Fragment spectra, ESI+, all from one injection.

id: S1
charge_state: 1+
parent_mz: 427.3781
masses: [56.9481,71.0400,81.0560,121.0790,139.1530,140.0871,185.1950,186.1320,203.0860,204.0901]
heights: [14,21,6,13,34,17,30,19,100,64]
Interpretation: Best ion formula, uncertain: C26H51O4+. Some main peaks are unassigned, so the spectrum may be mixed. Retention 0.2 min.

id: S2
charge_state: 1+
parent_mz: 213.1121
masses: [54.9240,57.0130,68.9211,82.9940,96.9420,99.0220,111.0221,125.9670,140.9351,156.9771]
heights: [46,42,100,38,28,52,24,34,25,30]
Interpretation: Best ion formula, uncertain: C11H17O4+. Some main peaks are unassigned, so the spectrum may be mixed. Retention 0.2 min.

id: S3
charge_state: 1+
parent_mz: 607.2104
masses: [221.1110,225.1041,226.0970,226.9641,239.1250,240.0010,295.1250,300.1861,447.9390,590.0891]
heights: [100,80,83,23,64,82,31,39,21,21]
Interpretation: Formula: undetermined. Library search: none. Retention 0.2 min.

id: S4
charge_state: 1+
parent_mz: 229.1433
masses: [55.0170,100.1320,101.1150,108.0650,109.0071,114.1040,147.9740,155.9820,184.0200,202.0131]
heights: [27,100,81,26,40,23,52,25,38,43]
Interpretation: Best ion formula, uncertain: C12H21O4+. This ion alone may not settle the call. Some main peaks are unassigned, so the spectrum may be mixed. Retention 0.1 min.

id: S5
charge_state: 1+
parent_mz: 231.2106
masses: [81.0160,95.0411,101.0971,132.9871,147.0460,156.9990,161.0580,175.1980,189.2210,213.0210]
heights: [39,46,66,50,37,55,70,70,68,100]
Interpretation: Formula: undetermined. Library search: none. Retention 0.2 min.

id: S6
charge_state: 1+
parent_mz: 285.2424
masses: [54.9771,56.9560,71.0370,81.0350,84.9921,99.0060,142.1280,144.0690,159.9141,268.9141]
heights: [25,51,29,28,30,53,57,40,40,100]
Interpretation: Best ion formula, uncertain: C17H33O3+. Some main peaks are unassigned, so the spectrum may be mixed. Retention 0.1 min.

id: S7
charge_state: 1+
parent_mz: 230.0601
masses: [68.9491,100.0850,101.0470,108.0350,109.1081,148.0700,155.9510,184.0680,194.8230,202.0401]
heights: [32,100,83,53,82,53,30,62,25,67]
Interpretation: Formula: undetermined. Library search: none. Retention 0.2 min.

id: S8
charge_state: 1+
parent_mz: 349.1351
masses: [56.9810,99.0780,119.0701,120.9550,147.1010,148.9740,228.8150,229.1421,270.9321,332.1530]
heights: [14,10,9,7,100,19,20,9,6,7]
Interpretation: Formula: undetermined. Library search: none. Retention 0.1 min.

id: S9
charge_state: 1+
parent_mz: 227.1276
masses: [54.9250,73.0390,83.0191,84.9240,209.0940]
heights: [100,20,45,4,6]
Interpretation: Composition C12H19O4+; not identified further. This scan alone may not settle the call. Some main peaks are unassigned, so the spectrum may be mixed. Retention 0.2 min.

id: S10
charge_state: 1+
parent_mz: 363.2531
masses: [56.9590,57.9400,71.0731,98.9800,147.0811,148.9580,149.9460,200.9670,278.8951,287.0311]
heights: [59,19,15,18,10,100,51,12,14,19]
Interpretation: Best ion formula, uncertain: C22H35O4+. Some main peaks are unassigned, so the spectrum may be mixed. Retention 0.1 min.

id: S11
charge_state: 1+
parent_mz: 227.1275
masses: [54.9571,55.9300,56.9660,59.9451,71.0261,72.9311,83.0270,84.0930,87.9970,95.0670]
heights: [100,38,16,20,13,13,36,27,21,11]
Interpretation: Composition C12H19O4+; not identified further. This scan alone may not settle the call. Some main peaks are unassigned, so the spectrum may be mixed. Retention 0.2 min.

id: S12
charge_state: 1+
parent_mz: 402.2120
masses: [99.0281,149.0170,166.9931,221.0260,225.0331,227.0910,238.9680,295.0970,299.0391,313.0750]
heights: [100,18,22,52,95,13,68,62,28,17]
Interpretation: Likely siloxane background ion. This scan alone may not settle the call. (p = 0.93). Retention 0.2 min.

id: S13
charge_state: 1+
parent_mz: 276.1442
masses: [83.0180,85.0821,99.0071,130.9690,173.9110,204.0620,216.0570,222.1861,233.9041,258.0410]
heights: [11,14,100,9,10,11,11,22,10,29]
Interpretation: Best ion formula, uncertain: C12H22NO6+. (p = 0.65). Retention 0.1 min.

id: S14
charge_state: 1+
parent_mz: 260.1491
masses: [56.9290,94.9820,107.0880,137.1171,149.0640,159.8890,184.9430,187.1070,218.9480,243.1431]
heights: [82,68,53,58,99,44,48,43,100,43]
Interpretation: Composition C12H22NO5+; not identified further. This scan alone may not settle the call. Some main peaks are unassigned, so the spectrum may be mixed. Retention 0.1 min.

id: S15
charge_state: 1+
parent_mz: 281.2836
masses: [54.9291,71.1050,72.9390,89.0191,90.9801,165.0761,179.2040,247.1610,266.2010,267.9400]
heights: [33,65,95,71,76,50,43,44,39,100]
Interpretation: Formula: undetermined. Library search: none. Retention 0.2 min.

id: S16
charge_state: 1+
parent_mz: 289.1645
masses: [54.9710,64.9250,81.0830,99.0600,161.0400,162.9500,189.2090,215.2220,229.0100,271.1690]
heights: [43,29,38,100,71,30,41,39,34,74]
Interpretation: Formula: undetermined. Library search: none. Retention 0.2 min.

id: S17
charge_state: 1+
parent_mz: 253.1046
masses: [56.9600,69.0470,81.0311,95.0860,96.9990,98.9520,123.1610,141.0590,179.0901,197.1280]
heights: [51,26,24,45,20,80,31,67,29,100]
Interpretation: Best ion formula, uncertain: C11H18NaO5+. The call may need more than this one scan. Some main peaks are unassigned, so the spectrum may be mixed. Retention 0.1 min.

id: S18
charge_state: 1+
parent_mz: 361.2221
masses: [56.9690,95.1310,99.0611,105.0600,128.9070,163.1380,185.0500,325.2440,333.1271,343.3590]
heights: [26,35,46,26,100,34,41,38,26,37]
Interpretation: Neutral losses: HCl to 325.2440. Formula: undetermined. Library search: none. Retention 0.1 min.

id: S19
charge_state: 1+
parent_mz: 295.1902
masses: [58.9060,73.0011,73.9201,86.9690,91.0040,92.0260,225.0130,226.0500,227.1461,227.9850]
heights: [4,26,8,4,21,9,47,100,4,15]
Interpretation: Likely siloxane background ion. This scan alone may not settle the call. (p = 0.93). Retention 0.2 min.

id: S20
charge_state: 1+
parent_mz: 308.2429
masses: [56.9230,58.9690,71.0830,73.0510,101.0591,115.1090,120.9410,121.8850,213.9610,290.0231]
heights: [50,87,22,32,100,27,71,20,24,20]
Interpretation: Formula: undetermined. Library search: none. Retention 0.2 min.

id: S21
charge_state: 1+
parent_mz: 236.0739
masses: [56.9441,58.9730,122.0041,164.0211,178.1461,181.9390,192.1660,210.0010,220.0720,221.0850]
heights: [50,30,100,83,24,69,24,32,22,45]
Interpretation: Formula: undetermined. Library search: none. Retention 0.2 min.

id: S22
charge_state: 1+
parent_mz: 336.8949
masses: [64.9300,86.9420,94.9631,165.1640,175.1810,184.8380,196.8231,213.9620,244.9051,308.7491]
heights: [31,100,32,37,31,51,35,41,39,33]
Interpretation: Likely inorganic or metal-containing ion. (p = 0.65). Retention 0.2 min.

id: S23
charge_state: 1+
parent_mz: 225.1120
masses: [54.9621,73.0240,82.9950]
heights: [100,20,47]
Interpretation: Composition C12H17O4+; not identified further. This scan alone may not settle the call. Some main peaks are unassigned, so the spectrum may be mixed. Retention 0.2 min.

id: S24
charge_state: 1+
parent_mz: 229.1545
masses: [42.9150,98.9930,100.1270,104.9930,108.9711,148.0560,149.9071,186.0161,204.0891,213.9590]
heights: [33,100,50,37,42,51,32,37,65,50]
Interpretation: Best ion formula, uncertain: C11H21N2O3+. This scan alone may not settle the call. Some main peaks are unassigned, so the spectrum may be mixed. Retention 0.1 min.

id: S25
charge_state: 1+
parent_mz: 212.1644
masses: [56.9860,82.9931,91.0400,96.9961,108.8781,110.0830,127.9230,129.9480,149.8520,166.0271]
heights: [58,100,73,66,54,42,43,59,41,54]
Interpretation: Best ion formula, uncertain: C12H22NO2+. Retention 0.1 min.

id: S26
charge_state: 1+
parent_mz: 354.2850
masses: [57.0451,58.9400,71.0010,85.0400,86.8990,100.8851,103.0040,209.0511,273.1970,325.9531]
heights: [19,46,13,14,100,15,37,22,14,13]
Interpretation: Formula: undetermined. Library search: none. Retention 0.2 min.

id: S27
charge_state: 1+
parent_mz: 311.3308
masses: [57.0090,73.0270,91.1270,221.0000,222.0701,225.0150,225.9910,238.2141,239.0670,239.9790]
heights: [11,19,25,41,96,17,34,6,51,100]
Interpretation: Likely siloxane background ion. This scan alone may not settle the call. (p = 0.93). Retention 0.2 min.

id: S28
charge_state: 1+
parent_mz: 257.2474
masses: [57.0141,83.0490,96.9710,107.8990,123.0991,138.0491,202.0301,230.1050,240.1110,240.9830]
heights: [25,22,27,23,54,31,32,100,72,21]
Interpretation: Best ion formula, uncertain: C16H33O2+. Some main peaks are unassigned, so the spectrum may be mixed. Retention 0.2 min.

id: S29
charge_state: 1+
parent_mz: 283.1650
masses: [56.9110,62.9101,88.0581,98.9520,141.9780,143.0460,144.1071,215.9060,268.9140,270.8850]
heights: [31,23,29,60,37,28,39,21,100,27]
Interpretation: Best ion formula, uncertain: C14H23N2O4+. This scan alone may not settle the call. Some main peaks are unassigned, so the spectrum may be mixed. Retention 0.2 min.

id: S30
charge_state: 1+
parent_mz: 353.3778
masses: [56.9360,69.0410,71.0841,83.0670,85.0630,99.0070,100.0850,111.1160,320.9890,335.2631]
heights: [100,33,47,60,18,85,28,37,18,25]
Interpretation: Formula: undetermined. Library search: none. Retention 0.1 min.

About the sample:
Sample origin: Homo sapiens
MS platform: Orbitrap Eclipse
Study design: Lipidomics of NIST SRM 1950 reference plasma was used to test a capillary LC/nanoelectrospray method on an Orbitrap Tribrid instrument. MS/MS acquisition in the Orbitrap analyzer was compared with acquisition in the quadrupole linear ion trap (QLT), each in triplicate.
Method: MS/MS in quadrupole linear ion trap
Material: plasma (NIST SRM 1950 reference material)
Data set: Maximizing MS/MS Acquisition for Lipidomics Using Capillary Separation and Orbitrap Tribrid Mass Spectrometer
Tags: lipidomics, nanoLC, tribrid instrument
Accession: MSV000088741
